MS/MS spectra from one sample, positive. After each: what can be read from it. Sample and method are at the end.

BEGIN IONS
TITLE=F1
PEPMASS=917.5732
917.5774 100 precursor
551.2655 45 C33H35N4O4+
639.2819 18 C36H39N4O7+
579.2609 15 C34H35N4O5+
607.2538 10 C35H35N4O6+
565.2449 6 C33H33N4O5+
885.5518 4 C55H73N4O6+
503.2434 4
521.2538 3
830.5706 3
547.2336 2
END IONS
Tentative composition C56H77N4O7+. Eluted at 22.1 min.
Possible structures for C56H76N4O7 [M+H]+ (probability): C=Cc1c(C)c2cc3nc(c4c5nc(cc6[nH]c(cc1[nH]2)c(C)c6CC)C(C)=C5C(=O)OC4(OC)C(=O)OC)C(CCC(=O)OCC=C(C)CCCC(C)CCCC(C)CCCC(C)C)C3C: 38%; C=Cc1c2[nH]c(c1C)C=C1N=C(C(=C(O)C(=O)OC)C3=NC(=CC4=NC(=C2)C(C)=C4CC)C(C)=C3C(=O)OC)C(CCC(=O)OCC=C(C)CCCC(C)CCCC(C)CCCC(C)C)C1C: 3%; other: 59%

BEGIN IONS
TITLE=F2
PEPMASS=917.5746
917.5786 100 precursor
551.2666 52
639.2830 23 C36H39N4O7+
579.2615 18
607.2560 12 C35H35N4O6+
565.2465 8
503.2456 5
885.5524 4 C55H73N4O6+
521.2554 3 C32H33N4O3+
830.5705 3
480.2524 2 C32H34NO3+
547.2344 2
END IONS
Tentative composition C56H77N4O7+. Eluted at 22.4 min.
Possible structures for C56H76N4O7 [M+H]+ (probability): C=Cc1c(C)c2cc3nc(c4c5nc(cc6[nH]c(cc1[nH]2)c(C)c6CC)C(C)=C5C(=O)OC4(OC)C(=O)OC)C(CCC(=O)OCC=C(C)CCCC(C)CCCC(C)CCCC(C)C)C3C: 38%; C=Cc1c2[nH]c(c1C)C=C1N=C(C(=C(O)C(=O)OC)C3=NC(=CC4=NC(=C2)C(C)=C4CC)C(C)=C3C(=O)OC)C(CCC(=O)OCC=C(C)CCCC(C)CCCC(C)CCCC(C)C)C1C: 3%; other: 59%

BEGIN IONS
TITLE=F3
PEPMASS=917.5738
917.5787 100 precursor
551.2657 55 C33H35N4O4+
639.2816 23 C36H39N4O7+
579.2612 19 C34H35N4O5+
607.2548 13 C35H35N4O6+
565.2454 7 C33H33N4O5+
885.5518 5 C55H73N4O6+
503.2453 4
830.5712 4 C55H76NO5+
521.2541 3
END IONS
Tentative composition C56H77N4O7+. Eluted at 22.2 min.
Possible structures for C56H76N4O7 [M+H]+ (probability): C=Cc1c(C)c2cc3nc(c4c5nc(cc6[nH]c(cc1[nH]2)c(C)c6CC)C(C)=C5C(=O)OC4(OC)C(=O)OC)C(CCC(=O)OCC=C(C)CCCC(C)CCCC(C)CCCC(C)C)C3C: 38%; C=Cc1c2[nH]c(c1C)C=C1N=C(C(=C(O)C(=O)OC)C3=NC(=CC4=NC(=C2)C(C)=C4CC)C(C)=C3C(=O)OC)C(CCC(=O)OCC=C(C)CCCC(C)CCCC(C)CCCC(C)C)C1C: 3%; other: 59%

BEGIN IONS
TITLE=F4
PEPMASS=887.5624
887.5681 100 precursor
609.2703 49 C35H37N4O6+
591.2611 18 C35H35N4O5+
549.2510 16
104.1069 15 C5H14NO+
184.0734 5
END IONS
[M+H]+ of C55H74N4O6; a weak lead is Bacteriochlorophyll B, CC=C1c2cc3[nH]c4c(c3C)C(=O)C(C(=O)OC)c4c3nc(cc4[nH]c(cc(n2)C1C)c(C(C)=O)c4C)C(C)C3CCC(=O)OCC=C(C)CCCC(C)CCCC(C)CCCC(C)C or something close to it. Class: Tetrapyrroles and derivatives. Eluted at 22.4 min.
Possible structures for C55H74N4O6 [M+H]+ (probability): Bacteriochlorophyll B, CC=C1c2cc3[nH]c4c(c3C)C(=O)C(C(=O)OC)c4c3nc(cc4[nH]c(cc(n2)C1C)c(C(C)=O)c4C)C(C)C3CCC(=O)OCC=C(C)CCCC(C)CCCC(C)CCCC(C)C: 25%; C=Cc1c(C)c2cc3nc(c4c5[nH]c(cc6nc(cc1[nH]2)C1(C)OC61CC)c(C)c5C(=O)C4C(=O)OC)C(CCC(=O)OCC=C(C)CCCC(C)CCCC(C)CCCC(C)C)C3C: 8%; C=Cc1c(C)c2cc3nc(c4c5[nH]c(cc6nc(cc1[nH]2)C(=CO)C6CC)c(C)c5C(=O)C4C(=O)OC)C(CCC(=O)OCC=C(C)CCCC(C)CCCC(C)CCCC(C)C)C3C: 7%; C=Cc1c(=CO)c2cc3nc(c4c5nc(cc6[nH]c(cc1[nH]2)c(C)c6CC)=C(C)C5=C(O)C4C(=O)OC)C(CCC(=O)OCC=C(C)CCCC(C)CCCC(C)CCCC(C)C)C3C: 6%; CC=C1c2cc3[nH]c4c(c3C)C(=O)C(C(=O)OC)=c4c3nc(cc4[nH]c(cc(n2)C1C)c(=C(C)O)c4C)C(C)C3CCC(=O)OCC=C(C)CCCC(C)CCCC(C)CCCC(C)C: 5%; other: 49%

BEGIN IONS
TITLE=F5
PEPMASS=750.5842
750.5863 100 precursor
104.1068 98 C5H14NO+
132.1017 31 C6H14NO2+
361.2740 24 C23H37O3+
184.0729 19
392.2925 12 C24H40O4+•
611.5381 7 C41H71O3+
105.1102 7
86.0968 6 C5H12N+
95.0852 6 C7H11+
121.1010 5 C9H13+
294.3156 4 C20H40N+
END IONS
C44H80NO8+; most likely C44H79NO8 as [M+H]+. No structure assigned. Class: Glycerolipids. Eluted at 22.2 min.

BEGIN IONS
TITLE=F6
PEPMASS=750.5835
104.1069 100 C5H14NO+
750.5869 93 precursor
132.1012 29 C6H14NO2+
361.2740 19 C23H37O3+
184.0731 17
392.2931 13 C24H40O4+•
611.5387 5 C41H71O3+
105.1101 5
86.0965 4 C5H12N+
119.0858 4 C9H11+
95.0856 4 C7H11+
81.0692 4
294.3155 4
END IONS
C44H80NO8+; most likely C44H79NO8 as [M+H]+. No structure assigned. Class: Glycerolipids. Eluted at 22.2 min.

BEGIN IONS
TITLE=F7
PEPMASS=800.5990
800.6035 100 precursor
104.1069 90 C5H14NO+
132.1018 31 C6H14NO2+
184.0731 7
178.1071 6 C7H16NO4+
105.1101 5
END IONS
Tentative composition C48H82NO8+. Eluted at 22.0 min.

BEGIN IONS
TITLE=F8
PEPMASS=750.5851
750.5872 100 precursor
104.1068 94 C5H14NO+
132.1019 33 C6H14NO2+
361.2741 22 C23H37O3+
184.0732 17
392.2923 12 C24H40O4+•
105.1099 5
611.5411 5 C41H71O3+
119.0855 5 C9H11+
93.0695 5 C7H9+
294.3167 4
81.0694 3
END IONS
C44H80NO8+; most likely C44H79NO8 as [M+H]+. No structure assigned. Class: Glycerolipids. Eluted at 22.2 min.

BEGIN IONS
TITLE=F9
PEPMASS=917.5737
917.5779 100 precursor
551.2662 57 C33H35N4O4+
639.2820 23 C36H39N4O7+
579.2614 18
607.2559 12 C35H35N4O6+
565.2457 6
885.5522 4 C55H73N4O6+
503.2455 4
830.5715 4 C55H76NO5+
521.2556 3 C32H33N4O3+
480.2531 2
547.2363 2
END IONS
Tentative composition C56H77N4O7+. Eluted at 21.9 min.
Possible structures for C56H76N4O7 [M+H]+ (probability): C=Cc1c(C)c2cc3nc(c4c5nc(cc6[nH]c(cc1[nH]2)c(C)c6CC)C(C)=C5C(=O)OC4(OC)C(=O)OC)C(CCC(=O)OCC=C(C)CCCC(C)CCCC(C)CCCC(C)C)C3C: 38%; C=Cc1c2[nH]c(c1C)C=C1N=C(C(=C(O)C(=O)OC)C3=NC(=CC4=NC(=C2)C(C)=C4CC)C(C)=C3C(=O)OC)C(CCC(=O)OCC=C(C)CCCC(C)CCCC(C)CCCC(C)C)C1C: 3%; other: 59%

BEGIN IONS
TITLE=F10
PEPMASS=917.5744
917.5790 100 precursor
551.2659 47 C33H35N4O4+
639.2825 24 C36H39N4O7+
579.2607 19 C34H35N4O5+
607.2564 12
565.2456 8 C33H33N4O5+
503.2447 5
885.5518 4 C55H73N4O6+
521.2540 3
830.5700 3
480.2535 2 C32H34NO3+
799.5538 2
547.2342 2
END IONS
Tentative composition C56H77N4O7+. Eluted at 22.4 min.
Possible structures for C56H76N4O7 [M+H]+ (probability): C=Cc1c(C)c2cc3nc(c4c5nc(cc6[nH]c(cc1[nH]2)c(C)c6CC)C(C)=C5C(=O)OC4(OC)C(=O)OC)C(CCC(=O)OCC=C(C)CCCC(C)CCCC(C)CCCC(C)C)C3C: 24%; C=Cc1c2[nH]c(c1C)C=C1N=C(C(=C(O)C(=O)OC)C3=NC(=CC4=NC(=C2)C(C)=C4CC)C(C)=C3C(=O)OC)C(CCC(=O)OCC=C(C)CCCC(C)CCCC(C)CCCC(C)C)C1C: 4%; other: 72%

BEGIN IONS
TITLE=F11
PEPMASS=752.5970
104.1070 100 C5H14NO+
752.6024 65 precursor
132.1019 31 C6H14NO2+
361.2743 25 C23H37O3+
750.5879 18
392.2932 16 C27H38NO+
168.0782 8
95.0854 7 C7H11+
105.1103 7
178.1077 6 C7H16NO4+
294.3162 6 C20H40N+
119.0854 6 C9H11+
81.0700 5 C6H9+
307.3006 5 C21H39O+
611.5406 4 C41H71O3+
203.1790 4 C15H23+
129.0548 4
END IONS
Tentative composition C44H82NO8+. Eluted at 22.5 min.

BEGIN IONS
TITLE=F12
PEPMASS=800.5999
104.1068 100 C5H14NO+
800.6028 72 precursor
132.1015 34 C6H14NO2+
184.0731 16
178.1074 7 C7H16NO4+
86.0960 5 C5H12N+
END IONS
Tentative composition C48H82NO8+. Eluted at 22.2 min.

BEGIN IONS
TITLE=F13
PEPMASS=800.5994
800.6036 100 precursor
104.1069 86 C5H14NO+
132.1017 33 C6H14NO2+
184.0732 6
105.1103 5
178.1074 5 C7H16NO4+
86.0962 4 C5H12N+
END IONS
Tentative composition C48H82NO8+. Eluted at 21.9 min.

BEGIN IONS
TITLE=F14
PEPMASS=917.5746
917.5779 100 precursor
551.2654 44 C33H35N4O4+
639.2823 18 C36H39N4O7+
579.2602 15 C34H35N4O5+
607.2553 11 C35H35N4O6+
565.2441 6 C33H33N4O5+
885.5504 5 C55H73N4O6+
503.2437 4
830.5687 3
521.2543 2
799.5494 2
547.2354 1
END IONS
Tentative composition C56H77N4O7+. Eluted at 22.2 min.
Possible structures for C56H76N4O7 [M+H]+ (probability): C=Cc1c(C)c2cc3nc(c4c5nc(cc6[nH]c(cc1[nH]2)c(C)c6CC)C(C)=C5C(=O)OC4(OC)C(=O)OC)C(CCC(=O)OCC=C(C)CCCC(C)CCCC(C)CCCC(C)C)C3C: 38%; C=Cc1c2[nH]c(c1C)C=C1N=C(C(=C(O)C(=O)OC)C3=NC(=CC4=NC(=C2)C(C)=C4CC)C(C)=C3C(=O)OC)C(CCC(=O)OCC=C(C)CCCC(C)CCCC(C)CCCC(C)C)C1C: 3%; other: 59%

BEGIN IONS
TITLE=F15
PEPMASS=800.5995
104.1068 100 C5H14NO+
800.6025 65 precursor
132.1017 35 C6H14NO2+
184.0731 18
END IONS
Tentative composition C48H82NO8+. Eluted at 22.2 min.

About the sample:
Sample origin: Orbicella faveolata
Acquired on: impact II
Preparation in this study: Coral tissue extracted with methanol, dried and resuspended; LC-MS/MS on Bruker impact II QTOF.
Setting: ECA
Time: Summer
Material: coral tissue extract
Study: Orbicella faveolata Coral Study (NSU Summer and Fall samples)
